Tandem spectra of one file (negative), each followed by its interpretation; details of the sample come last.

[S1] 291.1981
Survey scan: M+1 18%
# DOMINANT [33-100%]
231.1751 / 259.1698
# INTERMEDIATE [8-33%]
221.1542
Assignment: Ion formula C18H27O3-; adduct and structure open. Possibly formed in the source. (p = 0.96). Retention 516 s.
Peaks:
259.1698 = C17H23O2-
231.1751 = C16H23O-
221.1542 = C14H21O2-

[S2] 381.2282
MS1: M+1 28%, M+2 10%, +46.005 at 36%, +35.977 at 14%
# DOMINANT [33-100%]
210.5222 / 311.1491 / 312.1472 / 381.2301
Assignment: Ion formula probably C21H33O6-. Another ion of the same compound would help confirm this. (p = 0.80). Retention 580 s.
Peaks:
381.2301 = C21H33O6- (precursor)
311.1491 = C16H23O6-

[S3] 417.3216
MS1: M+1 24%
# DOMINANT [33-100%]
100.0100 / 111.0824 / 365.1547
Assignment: Ion formula probably C23H45O6-. Some main peaks are unassigned, so the spectrum may be mixed. Retention 587 s.

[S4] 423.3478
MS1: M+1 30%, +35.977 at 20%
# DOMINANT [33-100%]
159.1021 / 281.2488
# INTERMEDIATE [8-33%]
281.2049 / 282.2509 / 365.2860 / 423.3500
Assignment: C26H47O4-; most likely C26H48O4 as [M-H]-. No structure assigned. Likely class: Fatty Acyls. (p = 0.98). Retention 633 s.
Ranked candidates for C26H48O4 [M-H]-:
0.21 3-hydroxy octanoic acid-C18:1, CCCCCCCCC=CCCCCCCCC(=O)OC(CCCCC)CC(=O)O
0.03 CCCCCCCCC=CCCCCCCCC(=O)OCCCCCCCC(=O)O (in silico)
0.76 none of these
Peaks:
423.3500 = C26H47O4- (precursor)
281.2488 = C18H33O2-
159.1021 = C8H15O3-

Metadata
Species: Asparagopsis taxiformis
Instrument: Bruker timsTOF
Sampling year: 2021
Time: Winter
Material: gametophyte thalli
Run details: sample source: sample; month: 12
Project: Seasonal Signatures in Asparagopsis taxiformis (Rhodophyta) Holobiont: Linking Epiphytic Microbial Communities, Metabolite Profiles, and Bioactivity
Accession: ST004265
